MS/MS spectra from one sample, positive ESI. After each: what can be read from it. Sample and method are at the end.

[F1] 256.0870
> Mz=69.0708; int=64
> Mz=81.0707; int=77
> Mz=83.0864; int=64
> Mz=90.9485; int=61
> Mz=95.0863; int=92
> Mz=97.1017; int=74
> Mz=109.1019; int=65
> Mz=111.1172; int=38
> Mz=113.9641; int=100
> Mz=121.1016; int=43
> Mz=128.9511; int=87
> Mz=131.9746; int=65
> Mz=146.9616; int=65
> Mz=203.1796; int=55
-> Likely iron adduct ion: FeC10H20N2O2+. This scan alone may not settle the call. The spectrum may be mixed. It comes off at 20.5 min. Energy setting: 30.

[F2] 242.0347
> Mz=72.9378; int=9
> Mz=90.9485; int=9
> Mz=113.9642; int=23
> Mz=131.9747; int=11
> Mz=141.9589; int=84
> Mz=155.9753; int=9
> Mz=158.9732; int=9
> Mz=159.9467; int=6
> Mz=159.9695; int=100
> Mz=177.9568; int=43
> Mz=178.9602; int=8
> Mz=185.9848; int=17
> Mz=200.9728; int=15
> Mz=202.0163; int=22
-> Reads as inorganic or metal-containing ion. It comes off at 20.5 min. Energy setting: 30.

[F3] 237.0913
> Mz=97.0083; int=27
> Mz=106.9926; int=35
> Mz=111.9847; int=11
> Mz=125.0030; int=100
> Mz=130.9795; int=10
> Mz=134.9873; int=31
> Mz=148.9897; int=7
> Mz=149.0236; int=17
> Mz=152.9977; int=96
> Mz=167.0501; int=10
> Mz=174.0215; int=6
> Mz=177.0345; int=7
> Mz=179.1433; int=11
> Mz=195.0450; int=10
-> No annotation. The spectrum may be mixed. It comes off at 20.6 min. Energy setting: 30.

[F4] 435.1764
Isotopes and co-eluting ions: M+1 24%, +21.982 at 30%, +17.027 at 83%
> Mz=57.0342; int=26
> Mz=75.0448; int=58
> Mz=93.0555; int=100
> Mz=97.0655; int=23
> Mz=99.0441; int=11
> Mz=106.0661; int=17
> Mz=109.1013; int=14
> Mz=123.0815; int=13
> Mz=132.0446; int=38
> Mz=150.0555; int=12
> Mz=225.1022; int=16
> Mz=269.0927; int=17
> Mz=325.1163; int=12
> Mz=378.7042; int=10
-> Ion formula probably C21H27N2O8+. It comes off at 20.6 min. Energy setting: 30.
Peak formulas, by exact mass: 57.0342: C3H5O+; 75.0448: C3H7O2+; 93.0555: C3H9O3+; 97.0655: C6H9O+; 99.0441: C5H7O2+; 106.0661: C7H8N+; 109.1013: C8H13+; 123.0815: C8H11O+; 132.0446: C8H6NO+; 150.0555: C8H8NO2+; 225.1022: C14H13N2O+; 269.0927: C15H13N2O3+ loss of C6H14O5; 325.1163: C15H19NO7+•
Possible structures for C21H26N2O8 [M+H]+ (probability): O=C(Nc1ccc(Cc2ccc(NC(=O)OCC(O)CO)cc2)cc1)OCC(O)CO (in silico): 18%; other: 82%

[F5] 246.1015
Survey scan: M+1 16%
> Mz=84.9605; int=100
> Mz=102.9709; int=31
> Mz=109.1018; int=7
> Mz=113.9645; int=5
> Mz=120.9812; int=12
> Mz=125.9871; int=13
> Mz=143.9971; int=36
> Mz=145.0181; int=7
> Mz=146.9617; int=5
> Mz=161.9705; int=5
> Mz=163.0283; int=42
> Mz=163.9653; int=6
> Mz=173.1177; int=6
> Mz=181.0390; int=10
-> Likely calcium adduct ion: CaC9H20NO4+. It comes off at 20.6 min. Energy setting: 30.

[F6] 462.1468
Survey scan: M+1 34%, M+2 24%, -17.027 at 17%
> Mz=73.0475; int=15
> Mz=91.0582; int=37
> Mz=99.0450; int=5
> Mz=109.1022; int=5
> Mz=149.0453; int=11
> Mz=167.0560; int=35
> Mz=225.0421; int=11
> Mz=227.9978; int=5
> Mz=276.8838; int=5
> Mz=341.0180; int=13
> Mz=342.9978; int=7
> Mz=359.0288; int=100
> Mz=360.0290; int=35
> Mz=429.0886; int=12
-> Reads as siloxane background ion. It comes off at 20.6 min. Energy setting: 30.

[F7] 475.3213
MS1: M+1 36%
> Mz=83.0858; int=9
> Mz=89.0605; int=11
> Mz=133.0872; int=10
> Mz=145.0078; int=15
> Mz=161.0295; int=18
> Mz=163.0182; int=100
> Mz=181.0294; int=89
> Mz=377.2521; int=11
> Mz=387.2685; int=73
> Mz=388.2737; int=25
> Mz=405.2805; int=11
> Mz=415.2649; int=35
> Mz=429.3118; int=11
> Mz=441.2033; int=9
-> Formula candidates: C32H43O3+, score 0.67. Top candidate: [M+H]+ of C32H42O3. If C32H43O3+: peaks explained: 415.2649 C29H35O2+, 405.2805 C28H37O2+, 387.2685 C28H35O+, 83.0858 C6H11+. It comes off at 20.7 min. Energy setting: 30.

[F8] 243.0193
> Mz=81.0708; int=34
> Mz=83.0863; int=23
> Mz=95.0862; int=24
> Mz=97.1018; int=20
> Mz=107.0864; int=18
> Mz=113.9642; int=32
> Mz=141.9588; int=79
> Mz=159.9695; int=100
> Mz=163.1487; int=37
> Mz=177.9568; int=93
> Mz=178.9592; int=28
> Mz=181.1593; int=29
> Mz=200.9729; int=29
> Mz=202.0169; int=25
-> Reads as inorganic or metal-containing ion. It comes off at 20.7 min. Energy setting: 30.

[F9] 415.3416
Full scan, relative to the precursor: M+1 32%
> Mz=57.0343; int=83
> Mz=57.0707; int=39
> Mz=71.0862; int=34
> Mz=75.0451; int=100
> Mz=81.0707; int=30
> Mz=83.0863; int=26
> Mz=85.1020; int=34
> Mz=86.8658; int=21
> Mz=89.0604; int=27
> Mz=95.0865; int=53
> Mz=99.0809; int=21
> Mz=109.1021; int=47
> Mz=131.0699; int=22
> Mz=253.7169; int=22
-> Likely formula C24H46O5 ([M+H]+, ion C24H47O5+). Likely class: Glycerolipids. It comes off at 20.8 min. Energy setting: 30.
Peak formulas, by exact mass: 57.0343: C3H5O+; 57.0707: C4H9+; 71.0862: C5H11+; 75.0451: C3H7O2+; 81.0707: C6H9+; 83.0863: C6H11+; 85.1020: C6H13+; 95.0865: C7H11+; 99.0809: C6H11O+; 109.1021: C8H13+; 131.0699: C6H11O3+
Possible structures for C24H48O6 [M+H-H2O]+ (probability): 3-(2,3-Dihydroxypropoxy)-2-hydroxypropyl stearate, CCCCCCCCCCCCCCCCCC(=O)OCC(O)COCC(O)CO: 11%; [2-(2,3-dihydroxypropoxy)-3-hydroxypropyl] octadecanoate, CCCCCCCCCCCCCCCCCC(=O)OCC(CO)OCC(O)CO: 3%; other: 86%

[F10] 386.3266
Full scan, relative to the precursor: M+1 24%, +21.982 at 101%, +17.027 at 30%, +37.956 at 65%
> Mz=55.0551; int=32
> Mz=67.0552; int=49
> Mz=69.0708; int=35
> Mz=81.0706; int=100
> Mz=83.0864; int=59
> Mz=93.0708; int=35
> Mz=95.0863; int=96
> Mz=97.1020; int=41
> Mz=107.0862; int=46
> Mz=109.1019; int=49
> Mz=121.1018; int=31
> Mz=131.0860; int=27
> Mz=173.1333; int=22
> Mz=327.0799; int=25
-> Ion formula probably C22H44NO4+. It comes off at 20.8 min. Energy setting: 30.
Peak formulas, by exact mass: 55.0551: C4H7+; 67.0552: C5H7+; 69.0708: C5H9+; 81.0706: C6H9+; 83.0864: C6H11+; 93.0708: C7H9+; 95.0863: C7H11+; 97.1020: C7H13+; 107.0862: C8H11+; 109.1019: C8H13+; 121.1018: C9H13+; 131.0860: C10H11+; 173.1333: C13H17+

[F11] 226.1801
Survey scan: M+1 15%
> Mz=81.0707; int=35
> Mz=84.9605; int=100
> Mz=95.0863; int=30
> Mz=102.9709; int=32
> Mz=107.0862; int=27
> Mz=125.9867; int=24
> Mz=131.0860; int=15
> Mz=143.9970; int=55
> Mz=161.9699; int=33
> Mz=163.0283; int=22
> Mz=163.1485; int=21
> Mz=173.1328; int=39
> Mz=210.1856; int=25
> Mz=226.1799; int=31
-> Ion formula probably C13H24NO2+. It comes off at 20.8 min. Energy setting: 30.

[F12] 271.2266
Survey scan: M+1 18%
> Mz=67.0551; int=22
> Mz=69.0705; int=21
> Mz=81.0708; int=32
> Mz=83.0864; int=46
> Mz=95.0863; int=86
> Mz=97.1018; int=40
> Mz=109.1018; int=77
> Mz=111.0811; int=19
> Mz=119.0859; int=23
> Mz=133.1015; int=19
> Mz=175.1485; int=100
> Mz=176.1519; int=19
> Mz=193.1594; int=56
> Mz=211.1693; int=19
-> Likely formula C16H30O3 ([M+H]+, ion C16H31O3+). It comes off at 20.8 min. Energy setting: 30.
Peak formulas, by exact mass: 67.0551: C5H7+; 69.0705: C5H9+; 81.0708: C6H9+ loss of C10H22O3; 83.0864: C6H11+ loss of C10H20O3; 95.0863: C7H11+ loss of C9H20O3; 97.1018: C7H13+ loss of C9H18O3; 109.1018: C8H13+ loss of C8H18O3; 111.0811: C7H11O+ loss of C9H20O2; 119.0859: C9H11+ loss of C7H20O3; 133.1015: C10H13+ loss of C6H18O3; 175.1485: C13H19+ loss of C3H12O3; 193.1594: C13H21O+ loss of C3H10O2; 211.1693: C13H23O2+ loss of C3H8O

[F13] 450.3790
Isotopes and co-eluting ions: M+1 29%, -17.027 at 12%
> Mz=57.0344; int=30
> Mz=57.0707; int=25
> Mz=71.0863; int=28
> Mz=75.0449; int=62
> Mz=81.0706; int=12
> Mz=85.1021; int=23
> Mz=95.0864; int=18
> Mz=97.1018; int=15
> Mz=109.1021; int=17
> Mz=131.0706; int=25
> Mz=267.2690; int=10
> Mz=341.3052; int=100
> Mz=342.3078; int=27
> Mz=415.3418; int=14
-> Tentatively 3-(2,3-Dihydroxypropoxy)-2-hydroxypropyl stearate, CCCCCCCCCCCCCCCCCC(=O)OCC(O)COCC(O)CO or a related isomer (C24H48O6, [M+NH4]+). Likely class: Glycerolipids. It comes off at 20.8 min. Energy setting: 30.
Peak formulas, by exact mass: 57.0344: C3H5O+; 57.0707: C4H9+; 71.0863: C5H11+; 75.0449: C3H7O2+; 81.0706: C6H9+; 85.1021: C6H13+; 95.0864: C7H11+; 97.1018: C7H13+; 109.1021: C8H13+; 131.0706: C6H11O3+; 341.3052: C21H41O3+ loss of C3H11NO3; 415.3418: C24H47O5+ loss of H2O + NH3
Possible structures for C24H48O6 [M+NH4]+ (probability): 3-(2,3-Dihydroxypropoxy)-2-hydroxypropyl stearate, CCCCCCCCCCCCCCCCCC(=O)OCC(O)COCC(O)CO: 33%; CCCCCCCCCCCCCCCCCC(=O)OC(CO)COCC(O)CO: 9%; CC(C)CCCCCCCCCCCCCCC(=O)OCC(O)COCC(O)CO: 5%; [2-(2,3-dihydroxypropoxy)-3-hydroxypropyl] octadecanoate, CCCCCCCCCCCCCCCCCC(=O)OCC(CO)OCC(O)CO: 3%; other: 50%

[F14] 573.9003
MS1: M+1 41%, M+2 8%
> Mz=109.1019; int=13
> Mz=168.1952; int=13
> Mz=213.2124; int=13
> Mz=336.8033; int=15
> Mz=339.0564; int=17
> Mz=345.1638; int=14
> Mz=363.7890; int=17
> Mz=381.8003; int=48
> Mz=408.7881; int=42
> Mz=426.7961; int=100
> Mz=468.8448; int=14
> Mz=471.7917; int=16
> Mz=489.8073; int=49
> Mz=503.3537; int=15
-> Reads as inorganic or metal-containing ion. It comes off at 20.8 min. Energy setting: 30.

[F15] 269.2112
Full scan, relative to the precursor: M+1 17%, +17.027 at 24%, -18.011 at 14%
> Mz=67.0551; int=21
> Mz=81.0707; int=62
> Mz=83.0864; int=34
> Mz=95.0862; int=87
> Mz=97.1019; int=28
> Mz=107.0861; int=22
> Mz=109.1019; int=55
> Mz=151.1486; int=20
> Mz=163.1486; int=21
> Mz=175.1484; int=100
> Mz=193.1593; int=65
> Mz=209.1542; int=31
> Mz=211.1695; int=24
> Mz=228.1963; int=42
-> Ion formula probably C16H29O3+. It comes off at 20.8 min. Energy setting: 30.
Peak formulas, by exact mass: 67.0551: C5H7+; 81.0707: C6H9+ loss of C10H20O3; 83.0864: C6H11+ loss of C10H18O3; 95.0862: C7H11+ loss of C9H18O3; 97.1019: C7H13+ loss of C9H16O3; 107.0861: C8H11+ loss of C8H18O3; 109.1019: C8H13+ loss of C8H16O3; 151.1486: C11H19+ loss of C5H10O3; 163.1486: C12H19+ loss of C4H10O3; 175.1484: C13H19+ loss of C3H10O3; 193.1593: C13H21O+ loss of C3H8O2; 209.1542: C13H21O2+ loss of C3H8O; 211.1695: C13H23O2+ loss of C3H6O

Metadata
Study organism: Reticulitermes speratus
Mass spectrometer: Q Exactive
Sample metadata: tissue: King food; organism: Reticulitermes speratus; isolate: KF_MT552
